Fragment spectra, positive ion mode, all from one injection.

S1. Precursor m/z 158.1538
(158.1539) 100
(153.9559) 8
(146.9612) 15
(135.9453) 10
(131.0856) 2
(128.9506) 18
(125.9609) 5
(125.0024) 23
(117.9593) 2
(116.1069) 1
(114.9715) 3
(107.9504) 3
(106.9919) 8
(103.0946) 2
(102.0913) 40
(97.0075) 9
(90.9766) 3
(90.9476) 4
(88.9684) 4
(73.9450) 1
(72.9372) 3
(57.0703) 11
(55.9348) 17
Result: C9H20NO+; most likely C9H19NO as [M+H]+. No structure assigned. Retention time: 5.1 min.

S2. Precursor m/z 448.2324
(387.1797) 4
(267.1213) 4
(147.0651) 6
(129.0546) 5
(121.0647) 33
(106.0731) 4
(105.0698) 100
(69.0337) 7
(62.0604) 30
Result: Ranked ion formulas (unconfirmed): C24H34NO7+ 0.85. Assuming C24H34NO7+: main product ions: 387.1797 C22H27O6+, 147.0651 C6H11O4+, 129.0546 C6H9O3+, 121.0647 C8H9O+, 105.0698 C8H9+, 69.0337 C4H5O+. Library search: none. Retention time: 5.1 min.

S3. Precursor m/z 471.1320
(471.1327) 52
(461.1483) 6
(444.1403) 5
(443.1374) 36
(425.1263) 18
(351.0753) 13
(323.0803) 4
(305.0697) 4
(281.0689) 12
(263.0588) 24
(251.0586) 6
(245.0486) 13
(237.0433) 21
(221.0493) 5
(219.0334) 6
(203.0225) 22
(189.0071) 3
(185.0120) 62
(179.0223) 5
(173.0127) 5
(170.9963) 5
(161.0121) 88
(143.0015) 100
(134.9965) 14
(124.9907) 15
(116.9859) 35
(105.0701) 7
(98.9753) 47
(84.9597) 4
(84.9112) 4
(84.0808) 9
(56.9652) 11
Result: Neutral losses: CO to 443.1374, CH2O2 to 425.1263. By mass alone: 105.0701 C8H9+, 84.0808 C5H10N+. No formula scored well. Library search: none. Retention time: 5.1 min.

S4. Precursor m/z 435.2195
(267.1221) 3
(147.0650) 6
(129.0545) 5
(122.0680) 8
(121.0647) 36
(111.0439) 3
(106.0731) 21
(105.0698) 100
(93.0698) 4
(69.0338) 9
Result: By mass alone: 129.0545 C6H9O3+, 121.0647 C8H9O+, 105.0698 C8H9+, 69.0338 C4H5O+. No formula scored well. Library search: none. Retention time: 5.1 min.

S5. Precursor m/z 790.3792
(387.1801) 11 (C22H27O6+)
(267.1222) 5 (C14H19O5+)
(147.0651) 7 (C6H11O4+)
(129.0545) 5 (C6H9O3+)
(121.0647) 39 (C8H9O+)
(106.0731) 3
(105.0698) 100 (C8H9+)
(93.0698) 4
(69.0338) 8 (C4H5O+)
Result: C44H56NO12+; most likely C22H26O6 as [2M+NH4]+. No structure assigned. This ion alone may not settle the call. Confidence 0.80. Retention time: 5.1 min.

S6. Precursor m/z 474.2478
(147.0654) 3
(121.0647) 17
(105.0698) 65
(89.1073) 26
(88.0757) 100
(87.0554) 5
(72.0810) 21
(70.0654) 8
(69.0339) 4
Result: By mass alone: 121.0647 C8H9O+, 105.0698 C8H9+, 89.1073 C4H13N2+, 88.0757 C4H10NO+, 72.0810 C4H10N+, 70.0654 C4H8N+. No formula scored well. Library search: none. Retention time: 5.1 min.

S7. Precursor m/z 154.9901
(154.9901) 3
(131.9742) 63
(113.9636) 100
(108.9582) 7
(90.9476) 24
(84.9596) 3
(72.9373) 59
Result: Reads as inorganic or metal-containing ion. Confidence 0.80. Retention time: 5.1 min.

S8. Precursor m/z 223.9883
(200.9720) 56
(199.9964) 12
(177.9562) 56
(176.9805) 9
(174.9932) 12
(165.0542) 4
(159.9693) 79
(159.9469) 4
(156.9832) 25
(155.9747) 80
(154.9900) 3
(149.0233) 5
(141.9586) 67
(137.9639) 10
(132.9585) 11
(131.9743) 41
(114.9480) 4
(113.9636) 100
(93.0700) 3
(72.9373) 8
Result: Reads as inorganic or metal-containing ion. Confidence 0.80. Retention time: 5.1 min.

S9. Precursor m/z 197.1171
(151.1120) 7 (C10H15O+)
(144.9660) 8
(137.0960) 100 (C9H13O+)
(131.9743) 16
(126.9557) 7
(113.9637) 30
(95.0855) 3
(72.9373) 4
Result: C11H17O3+; most likely C11H16O3 as [M+H]+. No structure assigned. Confidence 0.78. Retention time: 5.1 min.
Possible structures for C11H16O3 [M+H]+ (probability): (2,6,6-trimethyl-3-oxocyclohexen-1-yl) acetate, CC(=O)OC1=C(C)C(=O)CCC1(C)C: 0.06; 3-(4-methyl-5-propylfuran-2-yl)propanoic acid, CCCc1oc(CCC(=O)O)cc1C: 0.05; (4,6,6-trimethyl-2-oxocyclohex-3-en-1-yl) acetate, CC(=O)OC1C(=O)C=C(C)CC1(C)C: 0.05; not listed: 0.84

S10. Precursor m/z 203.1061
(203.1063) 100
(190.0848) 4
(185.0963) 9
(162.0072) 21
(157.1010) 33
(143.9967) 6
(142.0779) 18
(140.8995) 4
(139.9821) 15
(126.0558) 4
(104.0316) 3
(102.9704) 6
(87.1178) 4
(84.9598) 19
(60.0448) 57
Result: Ion formula probably C13H15O2+. This spectrum alone may not be enough to confirm it. Retention time: 5.2 min.

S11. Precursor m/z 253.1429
(253.1431) 5 (C14H21O4+ precursor)
(236.1366) 5
(235.1319) 42 (C14H19O3+)
(222.0723) 17
(213.0669) 19
(207.1378) 65 (C13H19O2+)
(203.0235) 5
(177.0075) 6
(173.0127) 5
(171.0485) 43
(165.0912) 7 (C10H13O2+)
(162.0438) 100
(159.1165) 5 (C12H15+)
(158.9968) 9
(149.0361) 9
(146.9968) 6
(140.0298) 5
(139.1119) 8 (C9H15O+)
(121.0648) 86 (C8H9O+)
(115.0393) 6 (C5H7O3+)
(98.9758) 14
(95.0856) 8 (C7H11+)
(93.0699) 17 (C7H9+)
(91.0541) 5 (C7H7+)
(87.0440) 7 (C4H7O2+)
(81.0702) 5 (C6H9+)
(56.9652) 8
Result: Ion formula probably C14H21O4+. Confidence 0.80. Retention time: 5.2 min.

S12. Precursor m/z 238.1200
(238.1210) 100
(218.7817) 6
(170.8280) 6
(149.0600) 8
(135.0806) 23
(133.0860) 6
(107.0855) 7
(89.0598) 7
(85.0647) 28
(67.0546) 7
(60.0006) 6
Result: By mass alone: 135.0806 C9H11O+, 133.0860 C6H13O3+, 107.0855 C8H11+, 89.0598 C4H9O2+, 85.0647 C5H9O+, 67.0546 C5H7+. Possible markers: 133.0860 (polyethylene glycol unit), 89.0598 (polyethylene glycol unit). Ranked ion formulas (unconfirmed): C9H21NO4P+ 0.27. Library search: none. Retention time: 5.2 min.

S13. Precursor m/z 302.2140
(285.1877) 18 (C16H29O2S+)
(207.1742) 36 (C14H23O+)
(190.1670) 5
(189.1636) 67 (C14H21+)
(166.1675) 8
(165.1637) 100 (C12H21+)
(163.1479) 10 (C12H19+)
(161.1326) 6 (C12H17+)
(151.1119) 6 (C10H15O+)
(149.1324) 7 (C11H17+)
(147.1166) 13 (C11H15+)
(137.0961) 6 (C9H13O+)
(135.1167) 5 (C10H15+)
(133.1010) 22 (C10H13+)
(125.0960) 4
(123.1166) 16 (C9H15+)
(123.0804) 5 (C8H11O+)
(121.1010) 7 (C9H13+)
(119.0854) 15 (C9H11+)
(111.1170) 4 (C8H15+)
(109.1011) 41 (C8H13+)
(107.0854) 13 (C8H11+)
(105.0700) 7 (C8H9+)
(97.1011) 14 (C7H13+)
(95.0855) 45 (C7H11+)
(93.0698) 8 (C7H9+)
(91.0542) 6 (C7H7+)
(85.0649) 4
(83.0856) 18 (C6H11+)
(81.0700) 35 (C6H9+)
(79.0544) 4
(71.0492) 4
(69.0701) 16 (C5H9+)
(67.0545) 15 (C5H7+)
(57.0703) 4
(55.0547) 6 (C4H7+)
Result: Ion formula probably C16H32NO2S+. Confidence 0.81. Retention time: 5.2 min.

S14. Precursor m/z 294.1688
(294.1708) 11 (C16H24NO4+ precursor)
(276.1587) 18 (C16H22NO3+)
(249.1664) 4
(248.1640) 100 (C15H22NO2+)
(231.1378) 4 (C15H19O2+)
(188.0704) 19
(164.1434) 18 (C11H18N+)
(146.0598) 12 (C9H8NO+)
(134.0957) 3
(132.0808) 4 (C9H10N+)
(90.9768) 22
(85.0284) 5 (C4H5O2+)
(80.9479) 4
Result: Ion formula probably C16H24NO4+. Confidence 0.59. Retention time: 5.2 min.

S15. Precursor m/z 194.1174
(194.1174) 100 (C11H16NO2+ precursor)
(136.0475) 2
(135.0439) 53 (C8H7O2+)
(107.0493) 2
(89.0598) 2
(58.0655) 17 (C3H8N+)
Result: [M]+ of C11H16NO2; best candidate, uncertain: (4-carboxyphenyl)methyl-trimethylazanium, C[N+](C)(C)Cc1ccc(C(=O)O)cc1. Confidence 0.58. Retention time: 5.2 min.
Possible structures for C11H16NO2 [M]+ (probability): (4-carboxyphenyl)methyl-trimethylazanium, C[N+](C)(C)Cc1ccc(C(=O)O)cc1: 0.58; (3-carboxyphenyl)methyl-trimethylazanium, C[N+](C)(C)Cc1cccc(C(=O)O)c1: 0.06; not listed: 0.36

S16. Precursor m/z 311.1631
(237.1123) 7
(209.1173) 10 (C12H17O3+)
(175.1114) 6 (C12H15O+)
(158.1043) 3
(157.1012) 49 (C12H13+)
(142.0776) 12 (C11H10+•)
(131.0854) 36 (C10H11+)
(129.0700) 3
(120.0523) 5
(119.0491) 100 (C8H7O+)
(105.0698) 13 (C8H9+)
Result: Ion formula probably C20H23O3+. A better scan would help confirm this. Confidence 0.77. Retention time: 5.2 min.
